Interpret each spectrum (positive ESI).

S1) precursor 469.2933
<98.985, 352>(H4O4P+) <139.025, 68> <149.097, 84>(C10H13O+) <150.100, 68> <152.030, 39> <155.010, 999>(C3H8O5P+) <173.020, 82>(C3H10O6P+) <180.138, 47> <193.082, 46> <209.076, 45> <229.047, 41> <290.136, 46> <346.197, 35> <358.196, 36> <371.294, 55> <429.297, 173> <430.304, 117> <467.291, 36>
Tentatively the lipid LPG O-16:1 (C22H45O8P, [M+H]+). A better scan would help confirm this. Estimated probability 0.70. It comes off at 415 s.

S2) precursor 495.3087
<95.087, 27> <98.984, 357>(H4O4P+) <123.043, 21> <124.042, 38> <137.001, 27> <155.010, 999>(C3H8O5P+) <156.014, 48> <173.018, 100> <195.098, 27> <197.079, 27> <229.043, 40> <265.106, 26> <327.291, 28> <493.290, 30> <495.305, 85>(C24H48O8P+ (precursor))
Ion C24H48O8P+, likely [M+H]+ of C24H47O8P; structure open. Likely class: Glycerophospholipids. Estimated probability 0.93. It comes off at 423 s.

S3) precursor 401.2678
<95.086, 31> <123.041, 33> <123.079, 35> <123.116, 42>(C9H15+) <135.083, 31> <135.115, 32> <151.075, 999>(C9H11O2+) <152.078, 100> <159.078, 29> <165.090, 39> <173.097, 38> <176.084, 29> <177.090, 139>(C11H13O2+) <191.106, 382>(C12H15O2+) <192.112, 41> <193.082, 27> <195.138, 28> <205.120, 166>(C13H17O2+)
[M+H]+ of C25H36O4; best candidate, uncertain: 11'-carboxy-gamma-tocotrienol, CC(=CCCC1(C)CCc2cc(O)c(C)c(C)c2O1)CCC=C(C)CCC(=O)O. Likely class: Prenol lipids. Estimated probability 0.56. It comes off at 424 s.
Structure candidates for C25H36O4 [M+H]+, most likely first: 11'-carboxy-gamma-tocotrienol, CC(=CCCC1(C)CCc2cc(O)c(C)c(C)c2O1)CCC=C(C)CCC(=O)O (0.56) | not listed (0.44)

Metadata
Organism or sample type: Mus musculus
Instrument: maXis
Preparation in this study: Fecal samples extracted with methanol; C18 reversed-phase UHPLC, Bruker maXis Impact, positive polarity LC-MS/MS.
Material: feces
Method: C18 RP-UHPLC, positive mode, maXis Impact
Extract: methanol
Project: SEED Mouse Fecal
MassIVE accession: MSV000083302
